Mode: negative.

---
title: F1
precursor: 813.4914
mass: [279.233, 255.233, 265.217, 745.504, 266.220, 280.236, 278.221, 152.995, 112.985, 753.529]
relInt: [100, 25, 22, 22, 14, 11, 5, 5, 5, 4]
ion: ["C18H31O2-", "C16H31O2-", "C17H29O2-", null, null, null, null, null, "C2H2NaO4-", null]
ID: Tentative composition C41H75NaO12P-. RT = 10.2 min Collision energy 30.

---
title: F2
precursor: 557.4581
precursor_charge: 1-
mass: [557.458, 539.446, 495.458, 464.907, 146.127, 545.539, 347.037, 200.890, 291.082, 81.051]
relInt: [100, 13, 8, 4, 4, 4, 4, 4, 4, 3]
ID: Tentative composition C36H61O4-. RT = 10.2 min Collision energy 30.

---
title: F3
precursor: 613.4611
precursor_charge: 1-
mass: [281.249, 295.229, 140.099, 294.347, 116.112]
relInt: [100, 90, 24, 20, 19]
ion: ["C18H33O2-", "C18H31O3-", null, null, null]
ID: C36H66ClO5-; most likely C36H66O5 as [M+Cl]-. No structure assigned. This ion alone may not settle the call. RT = 10.2 min Collision energy 30.

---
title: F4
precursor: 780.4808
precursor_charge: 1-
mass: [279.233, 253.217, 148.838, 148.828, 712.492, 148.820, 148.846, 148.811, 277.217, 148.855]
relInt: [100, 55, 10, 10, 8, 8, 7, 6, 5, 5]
ion: ["C18H31O2-", "C16H29O2-", null, null, null, null, null, null, null, null]
ID: Likely the lipid PE 34:3 (C39H72NO8P, [M-H+HCOONa]-). This ion alone may not settle the call. RT = 10.2 min Collision energy 30.

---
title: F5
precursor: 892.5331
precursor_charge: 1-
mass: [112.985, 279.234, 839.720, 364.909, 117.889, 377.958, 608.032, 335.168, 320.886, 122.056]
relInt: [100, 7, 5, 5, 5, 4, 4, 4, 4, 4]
ion: ["C2H2NaO4-", "C18H31O2-", null, null, null, null, null, "C13H28NaO8-", null, null]
ID: Tentative composition C46H80NNaO12P-. This ion alone may not settle the call. RT = 10.3 min Collision energy 30.

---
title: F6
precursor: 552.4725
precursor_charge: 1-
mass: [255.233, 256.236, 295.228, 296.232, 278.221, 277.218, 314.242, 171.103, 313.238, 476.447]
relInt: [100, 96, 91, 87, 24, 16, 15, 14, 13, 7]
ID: Composition C34H63O5-; not identified further. Class: Fatty Acyls. The selected precursor is its M+1 isotope peak. RT = 10.3 min Collision energy 30.

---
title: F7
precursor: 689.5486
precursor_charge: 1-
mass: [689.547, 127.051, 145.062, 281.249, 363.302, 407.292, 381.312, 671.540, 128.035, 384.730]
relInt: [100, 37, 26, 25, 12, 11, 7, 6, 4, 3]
ion: ["C41H73N2O6- precursor", "C5H7N2O2-", "C5H9N2O3-", "C18H33O2-", "C22H39N2O2-", "C23H39N2O4-", "C22H41N2O3-", "C41H71N2O5- loss of H2O", "C5H6NO3-", null]
ID: Tentative composition C41H73N2O6-. Class: Carboxylic acids and derivatives. RT = 10.3 min Collision energy 30.

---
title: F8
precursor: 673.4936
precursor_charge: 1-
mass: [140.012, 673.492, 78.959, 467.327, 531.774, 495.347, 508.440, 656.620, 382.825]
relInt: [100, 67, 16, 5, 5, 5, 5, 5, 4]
ion: ["C2H7NO4P-", "C36H70N2O7P- precursor", "O3P-", null, null, null, null, null, null]
ID: Likely the lipid PE-Cer 34:2;O3 (C36H71N2O7P, [M-H]-). RT = 10.3 min Collision energy 30.

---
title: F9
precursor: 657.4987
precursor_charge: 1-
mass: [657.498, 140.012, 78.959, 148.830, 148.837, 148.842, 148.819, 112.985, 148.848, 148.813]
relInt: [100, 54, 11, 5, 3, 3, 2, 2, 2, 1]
ion: ["C36H70N2O6P- precursor", "C2H7NO4P-", "O3P-", null, null, null, null, null, null, null]
ID: C36H70N2O6P-; most likely C36H71N2O6P as [M-H]-. No structure assigned. Class: Organic phosphoric acids and derivatives. This scan alone may not settle the call. RT = 10.3 min Collision energy 30.

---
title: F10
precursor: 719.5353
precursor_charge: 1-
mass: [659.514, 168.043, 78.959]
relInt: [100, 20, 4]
ion: ["C36H72N2O6P- loss of C2H4O2", "C4H11NO4P-", null]
ID: Likely the lipid SM 32:1;O2 (C37H75N2O6P, [M+HCOO]-). RT = 10.3 min Collision energy 30.

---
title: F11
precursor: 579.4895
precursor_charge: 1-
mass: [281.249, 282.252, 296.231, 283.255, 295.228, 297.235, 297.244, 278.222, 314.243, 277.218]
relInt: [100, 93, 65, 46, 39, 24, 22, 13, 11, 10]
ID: Tentative composition C36H65O5-. The selected precursor is its M+2 isotope peak. RT = 10.3 min Collision energy 30.

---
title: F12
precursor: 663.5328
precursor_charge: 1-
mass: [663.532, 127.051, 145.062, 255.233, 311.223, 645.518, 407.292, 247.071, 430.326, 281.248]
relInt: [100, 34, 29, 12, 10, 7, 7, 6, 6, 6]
ion: ["C39H71N2O6- precursor", "C5H7N2O2-", "C5H9N2O3-", "C16H31O2-", "C18H31O4-", "C39H69N2O5- loss of H2O", "C23H39N2O4-", "C12H11N2O4-", null, "C18H33O2-"]
ID: C39H71N2O6-; most likely C39H72N2O6 as [M-H]-. No structure assigned. Class: Carboxylic acids and derivatives. RT = 10.3 min Collision energy 30.
Structure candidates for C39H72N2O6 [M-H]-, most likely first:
  CCCCCCCCCCCCCCCC(=O)N(C(=O)CCCCCCCC=CCC(O)CCCCCC)C(CCC(N)=O)C(=O)O (in silico) 6%
  CCCCCCCCCCCCCCCC(=O)OCCCCCCCCC=CCCCCCCCC(=O)NC(CCC(N)=O)C(=O)O (in silico) 6%
  CCCCCCCCC=CC(CCCCCCC(=O)NC(CCC(N)=O)C(=O)O)OC(=O)CCCCCCCCCCCCCCC (in silico) 3%
  none of these 85%

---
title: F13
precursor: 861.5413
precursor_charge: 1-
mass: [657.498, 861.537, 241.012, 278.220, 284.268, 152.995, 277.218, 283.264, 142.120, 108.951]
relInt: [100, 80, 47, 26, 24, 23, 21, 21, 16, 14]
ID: Likely the lipid PI 36:3 (C45H81O13P, [M-H]-). The selected precursor is its M+2 isotope peak. RT = 10.3 min Collision energy 30.

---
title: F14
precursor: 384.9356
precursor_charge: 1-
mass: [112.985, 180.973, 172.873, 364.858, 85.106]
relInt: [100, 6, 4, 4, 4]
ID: Likely salt cluster ion: C6O6F9Na2-. RT = 10.3 min Collision energy 30.

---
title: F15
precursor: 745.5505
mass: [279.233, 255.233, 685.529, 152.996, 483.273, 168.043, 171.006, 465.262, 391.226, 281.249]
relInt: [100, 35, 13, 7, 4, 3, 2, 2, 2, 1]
ion: ["C18H31O2-", "C16H31O2-", "C38H74N2O6P- loss of C2H4O2", "C3H6O5P-", null, null, null, null, null, null]
ID: Composition C40H78N2O8P-; not identified further. This scan alone may not settle the call. The spectrum may be mixed. RT = 10.3 min Collision energy 30.

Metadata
Organism or sample type: Helicoverpa armigera
Instrument: Thermo Fusion Tribrid Orbitrap
Preparation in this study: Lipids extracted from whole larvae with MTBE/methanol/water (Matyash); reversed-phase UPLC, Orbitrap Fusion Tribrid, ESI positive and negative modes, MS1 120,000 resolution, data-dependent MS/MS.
This injection: time: late response (48 h); material: whole larvae; method: negative mode; treatment: artificial diet with rCanPI-7 protease inhibitor; medium: artificial diet
Study: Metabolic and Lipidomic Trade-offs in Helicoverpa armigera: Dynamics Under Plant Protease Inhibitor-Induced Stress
